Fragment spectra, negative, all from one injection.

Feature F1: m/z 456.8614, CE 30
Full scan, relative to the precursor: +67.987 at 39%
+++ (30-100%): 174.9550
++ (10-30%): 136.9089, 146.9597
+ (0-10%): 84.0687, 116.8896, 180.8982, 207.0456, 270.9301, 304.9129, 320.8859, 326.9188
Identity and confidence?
Reads as inorganic or metal-containing ion. RT = 1092 s

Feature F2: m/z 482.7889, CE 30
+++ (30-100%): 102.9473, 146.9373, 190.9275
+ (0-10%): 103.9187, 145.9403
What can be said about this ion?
Reads as inorganic or metal-containing ion. RT = 1109 s

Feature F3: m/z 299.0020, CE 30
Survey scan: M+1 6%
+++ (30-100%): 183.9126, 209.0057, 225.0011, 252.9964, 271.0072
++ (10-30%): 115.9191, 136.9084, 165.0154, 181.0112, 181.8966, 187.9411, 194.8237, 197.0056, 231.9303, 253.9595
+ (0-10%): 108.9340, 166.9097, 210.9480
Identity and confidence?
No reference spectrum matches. No confident formula. Precursor loses CO to 271.0072, CH2O2 to 252.9964. RT = 1116 s

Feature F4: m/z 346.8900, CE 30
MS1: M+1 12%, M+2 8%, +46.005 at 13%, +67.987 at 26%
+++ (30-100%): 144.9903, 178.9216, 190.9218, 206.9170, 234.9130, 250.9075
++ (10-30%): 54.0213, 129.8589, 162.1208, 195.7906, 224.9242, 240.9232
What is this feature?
Reads as inorganic or metal-containing ion. RT = 1116 s

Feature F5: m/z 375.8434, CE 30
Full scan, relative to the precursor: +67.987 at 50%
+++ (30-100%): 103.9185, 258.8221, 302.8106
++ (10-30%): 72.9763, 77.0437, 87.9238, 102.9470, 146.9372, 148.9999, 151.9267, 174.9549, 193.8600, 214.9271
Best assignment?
Reads as inorganic or metal-containing ion. RT = 1136 s

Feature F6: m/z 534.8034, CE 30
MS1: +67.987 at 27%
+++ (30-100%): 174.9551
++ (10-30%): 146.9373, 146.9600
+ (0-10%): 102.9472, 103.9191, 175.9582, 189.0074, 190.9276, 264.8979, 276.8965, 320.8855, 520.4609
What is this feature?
Reads as inorganic or metal-containing ion. RT = 1138 s

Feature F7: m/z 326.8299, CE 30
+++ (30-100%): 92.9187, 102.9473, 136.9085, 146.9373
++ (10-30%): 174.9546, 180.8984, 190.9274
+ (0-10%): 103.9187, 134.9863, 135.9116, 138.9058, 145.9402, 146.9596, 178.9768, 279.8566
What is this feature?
Reads as inorganic or metal-containing ion. The spectrum may be mixed. RT = 1140 s

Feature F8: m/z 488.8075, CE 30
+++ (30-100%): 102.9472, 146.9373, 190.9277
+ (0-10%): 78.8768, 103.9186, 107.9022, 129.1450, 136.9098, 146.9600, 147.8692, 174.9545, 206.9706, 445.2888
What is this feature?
Reads as inorganic or metal-containing ion. The spectrum may be mixed. RT = 1140 s

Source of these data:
Organism listed for the study: Reticulitermes speratus
Acquired on: Q Exactive
Run details: tissue: Primary king midgut content; isolate: PKMC_MT552; sex: male; organism: Reticulitermes speratus
Repository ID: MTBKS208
